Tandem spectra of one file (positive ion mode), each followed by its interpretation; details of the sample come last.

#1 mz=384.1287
intense, above 30% of base peak: [162.055 [C9H8NO2+]]
moderate, 10-30%: [190.048, 163.058]
faint, below 10%: [222.074, 207.065 [C11H11O4+], 204.064 [C11H10NO3+]]
Call: C17H22NO9+; most likely C17H21NO9 as [M+H]+. No structure assigned. tR 196 s.

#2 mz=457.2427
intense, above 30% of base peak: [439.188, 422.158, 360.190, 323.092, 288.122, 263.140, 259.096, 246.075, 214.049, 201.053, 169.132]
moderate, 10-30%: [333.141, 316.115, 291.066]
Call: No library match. No confident formula. tR 225 s.

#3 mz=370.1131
intense, above 30% of base peak: [162.054 [C9H8NO2+]]
moderate, 10-30%: [190.048 [C10H8NO3+], 163.055 [C13H7+]]
faint, below 10%: [303.099, 146.059 [C9H8NO+]]
Call: Ion formula probably C16H20NO9+. tR 68 s.

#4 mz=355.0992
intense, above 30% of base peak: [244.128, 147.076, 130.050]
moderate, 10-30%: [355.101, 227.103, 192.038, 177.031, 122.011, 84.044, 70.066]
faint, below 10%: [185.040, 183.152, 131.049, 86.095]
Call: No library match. No confident formula. Fragments with one fitting formula: 147.076 C5H11N2O3+, 130.050 C5H8NO3+, 86.095 C5H12N+, 84.044 C4H6NO+, 70.066 C4H8N+. tR 41 s.

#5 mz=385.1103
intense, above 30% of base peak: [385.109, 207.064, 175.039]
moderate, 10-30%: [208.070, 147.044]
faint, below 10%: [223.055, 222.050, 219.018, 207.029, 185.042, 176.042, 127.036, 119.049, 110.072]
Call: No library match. No confident formula. tR 148 s.

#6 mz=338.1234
intense, above 30% of base peak: [130.065 [C9H8N+]]
moderate, 10-30%: [176.070 [C10H10NO2+], 147.043 [C9H7O2+]]
faint, below 10%: [131.068]
Call: C16H20NO7+; most likely C16H19NO7 as [M+H]+. No structure assigned. tR 189 s.
Chance of each structure for C16H19NO7 [M+H]+: Iaa-glucose, O=C(Cc1c[nH]c2ccccc12)OC1OC(CO)C(O)C(O)C1O: 35%; 1-DL-(Indole-3-acetyl)-myo-inositol, O=C(Cc1c[nH]c2ccccc12)OC1C(O)C(O)C(O)C(O)C1O: 6%; something else: 59%

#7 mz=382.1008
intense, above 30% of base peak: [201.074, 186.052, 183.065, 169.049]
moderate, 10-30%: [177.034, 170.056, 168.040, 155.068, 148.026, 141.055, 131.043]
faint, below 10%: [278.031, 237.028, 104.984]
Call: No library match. Tentative formulas, best first: C12H21N3O9P+ 0.19. tR 152 s.

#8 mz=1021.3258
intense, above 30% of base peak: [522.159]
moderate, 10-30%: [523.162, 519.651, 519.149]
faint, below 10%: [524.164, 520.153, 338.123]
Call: Ion formula C44H58N2NaO24+; adduct and structure open. This ion alone may not settle the call. Much of the strong signal is not assigned to this ion. tR 125 s.

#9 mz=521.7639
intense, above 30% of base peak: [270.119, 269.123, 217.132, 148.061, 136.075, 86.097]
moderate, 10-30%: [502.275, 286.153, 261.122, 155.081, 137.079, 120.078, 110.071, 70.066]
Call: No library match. No confident formula. Fragments with one fitting formula: 86.097 C5H12N+, 70.066 C4H8N+. tR 230 s.

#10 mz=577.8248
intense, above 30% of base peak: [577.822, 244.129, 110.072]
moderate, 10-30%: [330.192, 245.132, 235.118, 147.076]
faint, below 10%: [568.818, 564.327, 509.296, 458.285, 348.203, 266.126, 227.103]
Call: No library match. No confident formula. Fragments with one fitting formula: 147.076 C5H11N2O3+. tR 54 s.

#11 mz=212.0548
intense, above 30% of base peak: [166.050 [C8H8NO3+], 151.027 [C7H5NO3+•], 149.047 [C8H7NO2+•], 110.060 [C6H8NO+], 95.047]
moderate, 10-30%: [194.045 [C9H8NO4+], 150.017, 138.054 [C7H8NO2+], 134.022, 122.060 [C7H8NO+], 107.036 [C6H5NO+•]]
faint, below 10%: [167.055, 150.052, 123.046]
Call: Likely DIMBOA, COc1ccc2c(c1)OC(O)C(=O)N2O (C9H9NO5, [M+H]+). Likely class: Benzoxazines. tR 187 s.
Chance of each structure for C9H9NO5 [M+H]+: DIMBOA, COc1ccc2c(c1)OC(O)C(=O)N2O: 76%; something else: 24%

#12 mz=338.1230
intense, above 30% of base peak: [130.065 [C9H8N+]]
moderate, 10-30%: [176.070 [C10H10NO2+], 131.069]
Call: [M+H]+ of C16H19NO7; a weak lead is 1-DL-(Indole-3-acetyl)-myo-inositol, O=C(Cc1c[nH]c2ccccc12)OC1C(O)C(O)C(O)C(O)C1O or something close to it. tR 144 s.
Chance of each structure for C16H19NO7 [M+H]+: 1-DL-(Indole-3-acetyl)-myo-inositol, O=C(Cc1c[nH]c2ccccc12)OC1C(O)C(O)C(O)C(O)C1O: 26%; Iaa-glucose, O=C(Cc1c[nH]c2ccccc12)OC1OC(CO)C(O)C(O)C1O: 15%; something else: 59%

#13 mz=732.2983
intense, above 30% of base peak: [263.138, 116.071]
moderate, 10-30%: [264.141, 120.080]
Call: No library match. No confident formula. Fragments with one fitting formula: 120.080 C8H10N+, 116.071 C5H10NO2+. tR 172 s.

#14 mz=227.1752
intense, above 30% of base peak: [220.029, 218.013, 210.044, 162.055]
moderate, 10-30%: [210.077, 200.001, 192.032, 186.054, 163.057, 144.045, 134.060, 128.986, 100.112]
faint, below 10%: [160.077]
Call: Ion formula probably C12H23N2O2+. Much of the strong signal is not assigned to this ion. tR 90 s.

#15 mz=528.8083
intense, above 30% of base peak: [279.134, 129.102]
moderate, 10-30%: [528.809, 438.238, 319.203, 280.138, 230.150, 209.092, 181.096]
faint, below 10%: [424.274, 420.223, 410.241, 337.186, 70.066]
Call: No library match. No confident formula. Fragments with one fitting formula: 70.066 C4H8N+. tR 218 s.

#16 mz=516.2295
intense, above 30% of base peak: [384.188 [C16H26N5O6+], 222.135]
moderate, 10-30%: [516.232 [C21H34N5O10+ (precursor)], 223.138]
faint, below 10%: [385.191, 354.180 [C20H24N3O3+]]
Call: [M+H]+ of C21H33N5O10; a weak lead is CC(CCNc1ncnc2c1ncn2C1OC(CO)C(O)C1O)COC1OC(CO)C(O)C(O)C1O or something close to it. tR 160 s.
Chance of each structure for C21H33N5O10 [M+H]+: CC(CCNc1ncnc2c1ncn2C1OC(CO)C(O)C1O)COC1OC(CO)C(O)C(O)C1O: 61%; something else: 39%

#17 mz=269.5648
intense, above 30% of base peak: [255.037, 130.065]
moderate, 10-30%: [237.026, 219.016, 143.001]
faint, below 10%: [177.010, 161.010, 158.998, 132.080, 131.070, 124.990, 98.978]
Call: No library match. No confident formula. tR 73 s.

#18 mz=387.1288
intense, above 30% of base peak: [207.065 [C11H11O4+], 175.038 [C10H7O3+]]
moderate, 10-30%: [208.069, 147.044 [C9H7O2+], 119.051]
faint, below 10%: [176.045, 110.072, 97.028 [C5H5O2+]]
Call: [M+H]+ of C17H22O10; probably Sinapoylhexoside, COc1cc(C=CC(=O)OC2OC(CO)C(O)C(O)C2O)cc(OC)c1O or a near isomer. tR 126 s.
Chance of each structure for C17H22O10 [M+H]+: COc1cc(C=CC(=O)OCC2OC(O)C(O)C(O)C2O)cc(OC)c1O: 11%; Sinapoylhexoside, COc1cc(C=CC(=O)OC2OC(CO)C(O)C(O)C2O)cc(OC)c1O: 10%; something else: 79%

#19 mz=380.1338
intense, above 30% of base peak: [172.075 [C11H10NO+], 144.080 [C10H10N+]]
moderate, 10-30%: [147.044 [C9H7O2+]]
faint, below 10%: [219.017, 218.081 [C12H12NO3+], 173.078, 145.078, 110.070]
Call: C18H22NO8+; most likely C18H21NO8 as [M+H]+. No structure assigned. tR 190 s.

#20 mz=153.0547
intense, above 30% of base peak: [107.049 [C7H7O+]]
moderate, 10-30%: [108.053, 105.044]
Call: Ion formula probably C8H9O3+. tR 47 s.

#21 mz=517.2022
intense, above 30% of base peak: [130.065 [C9H8N+]]
moderate, 10-30%: [176.070 [C10H10NO2+]]
faint, below 10%: [338.124 [C16H20NO7+], 131.068]
Call: [M+NH4]+ of C22H29NO12; a weak lead is O=C(Cc1c[nH]c2ccccc12)OC1C(O)C(O)C(O)C(OC2OC(CO)C(O)C(O)C2O)C1O or something close to it. Likely class: Indoles and derivatives. tR 77 s.
Chance of each structure for C22H29NO12 [M+NH4]+: O=C(Cc1c[nH]c2ccccc12)OC1C(O)C(O)C(O)C(OC2OC(CO)C(O)C(O)C2O)C1O: 14%; O=C(Cc1c[nH]c2ccccc12)OC1C(O)C(O)C(OC2OC(CO)C(O)C(O)C2O)C(O)C1O: 9%; O=C(Cc1c[nH]c2ccccc12)OC1C(O)C(O)C(O)C(O)C1OC1OC(CO)C(O)C(O)C1O: 3%; something else: 74%

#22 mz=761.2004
intense, above 30% of base peak: [392.094]
moderate, 10-30%: [393.098, 208.060 [C10H10NO4+]]
faint, below 10%: [426.069, 408.058, 370.113, 190.049 [C10H8NO3+], 162.054 [C9H8NO2+]]
Call: Ion formula probably C32H38N2NaO18+. This ion alone may not settle the call. tR 90 s.

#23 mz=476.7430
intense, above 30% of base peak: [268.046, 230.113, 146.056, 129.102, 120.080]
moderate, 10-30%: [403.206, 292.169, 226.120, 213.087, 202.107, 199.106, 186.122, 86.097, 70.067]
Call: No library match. No confident formula. Fragments with one fitting formula: 120.080 C8H10N+, 86.097 C5H12N+. tR 233 s.

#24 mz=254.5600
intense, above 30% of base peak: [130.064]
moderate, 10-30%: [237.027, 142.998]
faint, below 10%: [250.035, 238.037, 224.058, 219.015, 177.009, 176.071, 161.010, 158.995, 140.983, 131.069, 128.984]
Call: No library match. No confident formula. tR 169 s.

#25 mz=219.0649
intense, above 30% of base peak: [173.059 [C11H9O2+], 145.064 [C10H9O+], 144.056, 134.060, 115.054 [C9H7+]]
moderate, 10-30%: [155.059, 146.070, 117.071 [C9H9+], 107.049 [C7H7O+]]
faint, below 10%: [174.064, 171.055, 123.018, 116.057, 91.055 [C7H7+]]
Call: [M+H]+ of C12H10O4; a weak lead is Acifran, CC1(c2ccccc2)OC(C(=O)O)=CC1=O or something close to it. tR 48 s.
Chance of each structure for C12H10O4 [M+H]+: Acifran, CC1(c2ccccc2)OC(C(=O)O)=CC1=O: 33%; something else: 67%

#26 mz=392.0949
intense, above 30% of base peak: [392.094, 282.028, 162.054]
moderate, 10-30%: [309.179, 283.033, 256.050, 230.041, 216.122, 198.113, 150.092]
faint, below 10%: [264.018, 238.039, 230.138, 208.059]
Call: Ion formula C16H19NNaO9+; adduct and structure open. This ion alone may not settle the call. tR 83 s.

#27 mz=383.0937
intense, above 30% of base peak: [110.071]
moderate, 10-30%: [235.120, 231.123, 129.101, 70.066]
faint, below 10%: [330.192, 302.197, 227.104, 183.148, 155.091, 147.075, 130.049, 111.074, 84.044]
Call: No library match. No confident formula. Fragments with one fitting formula: 130.049 C5H8NO3+, 84.044 C4H6NO+, 70.066 C4H8N+. tR 62 s.

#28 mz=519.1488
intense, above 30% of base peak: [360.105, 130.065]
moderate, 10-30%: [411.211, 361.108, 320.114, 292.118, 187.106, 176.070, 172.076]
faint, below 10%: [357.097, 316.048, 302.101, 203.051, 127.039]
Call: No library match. No confident formula. Fragments with one fitting formula: 130.065 C9H8N+, 127.039 C6H7O3+. tR 208 s.

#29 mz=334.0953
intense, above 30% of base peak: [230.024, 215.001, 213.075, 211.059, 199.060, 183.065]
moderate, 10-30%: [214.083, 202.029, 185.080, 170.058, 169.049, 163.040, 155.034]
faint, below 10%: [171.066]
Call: Ion formula probably C20H13N3NaO+. This ion alone may not settle the call. Much of the strong signal is not assigned to this ion. tR 199 s.

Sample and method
Source given for the study: food metagenome
Instrument: maXis
Sample metadata: material: food; method: C18 reverse phase, positive ESI, maXis Impact HD
Study: GFOP - Food - Plate1-26;28
